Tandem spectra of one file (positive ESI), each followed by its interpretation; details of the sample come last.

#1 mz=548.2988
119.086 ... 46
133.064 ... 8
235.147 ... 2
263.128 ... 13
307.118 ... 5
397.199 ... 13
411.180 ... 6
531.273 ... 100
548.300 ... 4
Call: C33H42NO6+; most likely C33H38O6 as [M+NH4]+. No structure assigned. Retention time: 158 s.
Peak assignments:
  m/z 548.300 C33H42NO6+ (precursor)
  m/z 531.273 C33H39O6+ loss of NH3
  m/z 411.180 C24H27O6+
  m/z 397.199 C24H29O5+
  m/z 307.118 C16H19O6+
  m/z 263.128 C15H19O4+
  m/z 133.064 C9H9O+
  m/z 119.086 C9H11+

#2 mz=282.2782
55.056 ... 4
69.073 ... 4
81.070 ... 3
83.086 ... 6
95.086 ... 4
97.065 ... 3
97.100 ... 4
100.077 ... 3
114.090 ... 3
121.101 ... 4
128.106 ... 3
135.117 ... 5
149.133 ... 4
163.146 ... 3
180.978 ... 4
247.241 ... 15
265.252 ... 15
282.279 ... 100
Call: A weak lead: FA 18:1 amide, C18H35NO, [M+H]+. Retention time: 160 s.
Peak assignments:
  m/z 282.279 C18H36NO+ (precursor)
  m/z 265.252 C18H33O+ loss of NH3
  m/z 247.241 C18H31+ loss of H2O + NH3
  m/z 149.133 C11H17+
  m/z 135.117 C10H15+
  m/z 128.106 C7H14NO+
  m/z 121.101 C9H13+
  m/z 114.090 C6H12NO+
  m/z 100.077 C5H10NO+
  m/z 97.100 C7H13+
  m/z 97.065 C6H9O+
  m/z 95.086 C7H11+
  m/z 83.086 C6H11+
  m/z 81.070 C6H9+

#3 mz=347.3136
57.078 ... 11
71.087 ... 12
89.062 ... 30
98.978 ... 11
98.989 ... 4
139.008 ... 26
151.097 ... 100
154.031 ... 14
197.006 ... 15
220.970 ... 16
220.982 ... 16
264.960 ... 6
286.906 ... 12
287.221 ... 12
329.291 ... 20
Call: Tentative composition C20H43O4+. A better scan would help confirm this. Retention time: 165 s.

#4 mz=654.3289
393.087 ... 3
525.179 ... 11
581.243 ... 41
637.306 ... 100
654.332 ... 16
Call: Tentative composition C33H54NO8P2+. Retention time: 167 s.
Candidates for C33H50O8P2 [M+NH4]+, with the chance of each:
  CC(C)(C)c1ccc(OP2(=O)OCC3(CO2)COP(=O)(Oc2ccc(C(C)(C)C)cc2C(C)(C)C)OC3)c(C(C)(C)C)c1 (0.38)
  none of these (0.62)
Peak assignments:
  m/z 654.332 C33H54NO8P2+ (precursor)
  m/z 637.306 C33H51O8P2+ loss of NH3
  m/z 581.243 C29H43O8P2+ loss of C4H11N
  m/z 525.179 C25H35O8P2+

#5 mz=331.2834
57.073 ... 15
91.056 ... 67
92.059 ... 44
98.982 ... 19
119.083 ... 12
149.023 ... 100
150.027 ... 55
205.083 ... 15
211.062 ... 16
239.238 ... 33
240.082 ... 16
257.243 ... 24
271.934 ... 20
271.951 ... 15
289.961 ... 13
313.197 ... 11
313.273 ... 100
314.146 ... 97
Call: The ion is C19H39O4+. Retention time: 168 s.

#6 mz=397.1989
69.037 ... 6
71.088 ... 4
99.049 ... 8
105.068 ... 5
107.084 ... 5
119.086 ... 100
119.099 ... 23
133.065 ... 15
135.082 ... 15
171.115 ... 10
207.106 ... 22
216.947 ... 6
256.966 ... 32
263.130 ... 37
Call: Tentative composition C24H29O5+. This spectrum alone may not be enough to confirm it. Retention time: 170 s.

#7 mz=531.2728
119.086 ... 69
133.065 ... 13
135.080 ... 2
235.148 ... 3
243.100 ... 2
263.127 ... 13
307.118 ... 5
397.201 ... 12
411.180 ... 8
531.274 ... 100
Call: Tentative composition C33H39O6+. Another ion of the same compound would help confirm this. Retention time: 170 s.
Peak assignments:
  m/z 531.274 C33H39O6+ (precursor)
  m/z 411.180 C24H27O6+
  m/z 397.201 C24H29O5+
  m/z 307.118 C16H19O6+
  m/z 263.127 C15H19O4+
  m/z 235.148 C18H19+
  m/z 133.065 C9H9O+
  m/z 119.086 C9H11+

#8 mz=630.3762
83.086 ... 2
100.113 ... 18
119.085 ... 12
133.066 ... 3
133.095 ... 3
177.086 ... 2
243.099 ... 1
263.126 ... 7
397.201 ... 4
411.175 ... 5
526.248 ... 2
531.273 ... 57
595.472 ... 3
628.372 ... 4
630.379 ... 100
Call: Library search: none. Formula: undetermined. Small ions: 119.085 C9H11+, 100.113 C6H14N+. Retention time: 175 s.

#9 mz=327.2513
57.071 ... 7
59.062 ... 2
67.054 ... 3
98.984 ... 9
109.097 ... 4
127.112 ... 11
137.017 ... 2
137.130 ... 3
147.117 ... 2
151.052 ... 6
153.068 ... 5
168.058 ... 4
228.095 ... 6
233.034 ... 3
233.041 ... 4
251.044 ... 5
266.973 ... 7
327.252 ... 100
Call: Tentative composition C19H35O4+. A better scan would help confirm this. Retention time: 178 s.

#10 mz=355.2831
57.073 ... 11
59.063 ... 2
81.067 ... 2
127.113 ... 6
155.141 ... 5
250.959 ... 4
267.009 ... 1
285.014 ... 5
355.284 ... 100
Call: Tentative composition C21H39O4+. A better scan would help confirm this. Retention time: 178 s.

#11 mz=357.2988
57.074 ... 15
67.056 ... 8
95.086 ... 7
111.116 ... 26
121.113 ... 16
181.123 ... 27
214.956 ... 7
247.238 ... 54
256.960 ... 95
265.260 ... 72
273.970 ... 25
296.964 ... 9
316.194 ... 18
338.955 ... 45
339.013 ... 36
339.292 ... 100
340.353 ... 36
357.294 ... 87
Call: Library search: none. Formula: undetermined. Small ions: 111.116 C8H15+, 95.086 C7H11+. Retention time: 178 s.

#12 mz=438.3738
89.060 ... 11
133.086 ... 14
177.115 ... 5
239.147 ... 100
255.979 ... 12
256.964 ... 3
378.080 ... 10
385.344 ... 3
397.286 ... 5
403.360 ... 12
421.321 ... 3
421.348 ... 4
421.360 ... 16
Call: C23H52NO6+; most likely C23H48O6 as [M+NH4]+. No structure assigned. A better scan would help confirm this. Retention time: 179 s.
Candidates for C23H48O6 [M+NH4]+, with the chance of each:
  2-[2-[2-[2-(2-tridecoxyethoxy)ethoxy]ethoxy]ethoxy]ethanol, CCCCCCCCCCCCCOCCOCCOCCOCCOCCO (0.15)
  CCCCCCCCCCCC(C)OCCOCCOCCOCCOCCO (in silico) (0.06)
  none of these (0.79)
Peak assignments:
  m/z 239.147 C10H23O6+

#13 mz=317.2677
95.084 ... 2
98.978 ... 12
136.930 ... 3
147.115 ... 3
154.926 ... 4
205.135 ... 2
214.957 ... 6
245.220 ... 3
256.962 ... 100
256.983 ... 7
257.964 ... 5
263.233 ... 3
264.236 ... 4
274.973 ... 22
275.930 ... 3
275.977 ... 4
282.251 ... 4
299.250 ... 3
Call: C18H37O4+; most likely C18H36O4 as [M+H]+. No structure assigned. Much of the strong signal is not assigned to this ion. Retention time: 180 s.

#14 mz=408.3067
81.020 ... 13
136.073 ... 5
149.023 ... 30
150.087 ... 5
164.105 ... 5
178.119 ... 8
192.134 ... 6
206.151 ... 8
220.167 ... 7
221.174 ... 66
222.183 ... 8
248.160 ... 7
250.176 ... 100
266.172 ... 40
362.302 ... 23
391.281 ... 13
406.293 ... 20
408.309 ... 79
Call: Tentative composition C24H42NO4+. A better scan would help confirm this. Retention time: 181 s.

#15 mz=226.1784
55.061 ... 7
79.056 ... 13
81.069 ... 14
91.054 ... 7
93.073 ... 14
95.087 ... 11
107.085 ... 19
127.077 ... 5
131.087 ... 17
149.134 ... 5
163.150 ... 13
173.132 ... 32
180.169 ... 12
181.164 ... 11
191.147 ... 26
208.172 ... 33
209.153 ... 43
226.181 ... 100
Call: Tentative composition C13H24NO2+. Retention time: 183 s.

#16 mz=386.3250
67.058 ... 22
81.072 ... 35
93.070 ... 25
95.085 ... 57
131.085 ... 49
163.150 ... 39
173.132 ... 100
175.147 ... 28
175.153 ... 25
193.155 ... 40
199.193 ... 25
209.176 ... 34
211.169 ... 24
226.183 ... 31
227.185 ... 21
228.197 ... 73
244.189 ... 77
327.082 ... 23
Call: Tentative composition C22H44NO4+. A better scan would help confirm this. Retention time: 184 s.
Peak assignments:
  m/z 244.189 C13H26NO3+
  m/z 228.197 C13H26NO2+
  m/z 211.169 C13H23O2+
  m/z 175.147 C13H19+
  m/z 173.132 C13H17+
  m/z 131.085 C10H11+
  m/z 95.085 C7H11+
  m/z 93.070 C7H9+

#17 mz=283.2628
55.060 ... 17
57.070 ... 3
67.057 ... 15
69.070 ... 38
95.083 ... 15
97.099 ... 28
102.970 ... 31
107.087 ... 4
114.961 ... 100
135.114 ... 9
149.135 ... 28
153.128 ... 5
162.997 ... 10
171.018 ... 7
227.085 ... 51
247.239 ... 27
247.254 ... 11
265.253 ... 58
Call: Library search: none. Formula: undetermined. Precursor loses H2O to 265.253. Small ions: 69.070 C5H9+. Retention time: 185 s.

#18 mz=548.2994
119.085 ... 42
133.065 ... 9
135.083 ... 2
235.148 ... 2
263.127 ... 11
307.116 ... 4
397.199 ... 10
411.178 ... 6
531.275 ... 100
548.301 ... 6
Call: C33H42NO6+; most likely C33H38O6 as [M+NH4]+. No structure assigned. Retention time: 187 s.
Peak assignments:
  m/z 548.301 C33H42NO6+ (precursor)
  m/z 531.275 C33H39O6+ loss of NH3
  m/z 411.178 C24H27O6+
  m/z 397.199 C24H29O5+
  m/z 307.116 C16H19O6+
  m/z 263.127 C15H19O4+
  m/z 133.065 C9H9O+
  m/z 119.085 C9H11+

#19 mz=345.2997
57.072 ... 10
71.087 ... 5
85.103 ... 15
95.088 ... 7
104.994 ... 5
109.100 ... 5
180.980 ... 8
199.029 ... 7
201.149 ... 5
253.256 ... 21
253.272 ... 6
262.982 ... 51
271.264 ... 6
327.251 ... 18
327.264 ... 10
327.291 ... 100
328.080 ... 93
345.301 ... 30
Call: Tentative composition C20H41O4+. A better scan would help confirm this. Much of the strong signal is not assigned to this ion. Retention time: 188 s.

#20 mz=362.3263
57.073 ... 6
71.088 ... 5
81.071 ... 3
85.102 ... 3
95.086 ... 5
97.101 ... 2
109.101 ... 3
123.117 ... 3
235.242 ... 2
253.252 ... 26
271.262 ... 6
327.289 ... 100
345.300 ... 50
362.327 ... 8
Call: Likely the lipid MG 17:0 (C20H40O4, [M+NH4]+). Retention time: 191 s.
Peak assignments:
  m/z 362.327 C20H44NO4+ (precursor)
  m/z 345.300 C20H41O4+ loss of NH3
  m/z 327.289 C20H39O3+ loss of H2O + NH3
  m/z 271.262 C17H35O2+ loss of C3H9NO2
  m/z 253.252 C17H33O+
  m/z 95.086 C7H11+

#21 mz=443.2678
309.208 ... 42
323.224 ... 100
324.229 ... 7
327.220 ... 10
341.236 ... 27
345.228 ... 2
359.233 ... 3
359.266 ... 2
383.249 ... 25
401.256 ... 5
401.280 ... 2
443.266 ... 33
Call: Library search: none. Formula candidates: C21H39N4O4S+ 0.11. Precursor loses C2H4O2 to 383.249. Retention time: 191 s.

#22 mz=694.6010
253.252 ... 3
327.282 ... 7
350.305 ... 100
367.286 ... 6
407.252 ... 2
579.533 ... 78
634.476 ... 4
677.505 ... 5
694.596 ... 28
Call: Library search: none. Formula candidates: C42H80NO6+ 0.11. Retention time: 195 s.

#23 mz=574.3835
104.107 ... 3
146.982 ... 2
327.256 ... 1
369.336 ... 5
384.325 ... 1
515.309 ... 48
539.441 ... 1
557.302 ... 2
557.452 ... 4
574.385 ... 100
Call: C28H58NNaO7P+; most likely C28H58NO7P as [M+Na]+. No structure assigned. Retention time: 197 s.
Peak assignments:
  m/z 574.385 C28H58NNaO7P+ (precursor)
  m/z 515.309 C25H49NaO7P+ loss of C3H9N
  m/z 369.336 C23H45O3+
  m/z 146.982 C2H5NaO4P+
  m/z 104.107 C5H14NO+

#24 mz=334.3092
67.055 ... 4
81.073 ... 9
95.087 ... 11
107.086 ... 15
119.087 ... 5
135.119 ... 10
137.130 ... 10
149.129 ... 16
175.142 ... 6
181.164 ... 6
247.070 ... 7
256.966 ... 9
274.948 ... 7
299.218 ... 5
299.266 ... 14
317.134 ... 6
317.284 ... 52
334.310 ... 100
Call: The ion is C22H40NO+. Retention time: 198 s.

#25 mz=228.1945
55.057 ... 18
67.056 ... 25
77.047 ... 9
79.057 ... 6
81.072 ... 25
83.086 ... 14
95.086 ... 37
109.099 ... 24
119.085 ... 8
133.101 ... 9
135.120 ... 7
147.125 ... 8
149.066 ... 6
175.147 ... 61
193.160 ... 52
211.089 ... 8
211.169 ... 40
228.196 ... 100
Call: Tentatively 13-aminotridec-8-enoic acid, NCCCCC=CCCCCCCC(=O)O or a related isomer (C13H25NO2, [M+H]+). A better scan would help confirm this. Retention time: 201 s.
Candidates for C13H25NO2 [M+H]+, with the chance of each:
  13-aminotridec-8-enoic acid, NCCCCC=CCCCCCCC(=O)O (0.64)
  1-(heptan-2-ylamino)cyclopentane-1-carboxylic acid, CCCCCC(C)NC1(C(=O)O)CCCC1 (0.03)
  none of these (0.33)
Peak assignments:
  m/z 228.196 C13H26NO2+ (precursor)
  m/z 211.169 C13H23O2+ loss of NH3
  m/z 175.147 C13H19+ loss of 2 H2O + NH3
  m/z 133.101 C10H13+ loss of C3H13NO2
  m/z 119.085 C9H11+
  m/z 95.086 C7H11+
  m/z 83.086 C6H11+

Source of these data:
Run type: pooled QC
Method: positive mode
Dataset: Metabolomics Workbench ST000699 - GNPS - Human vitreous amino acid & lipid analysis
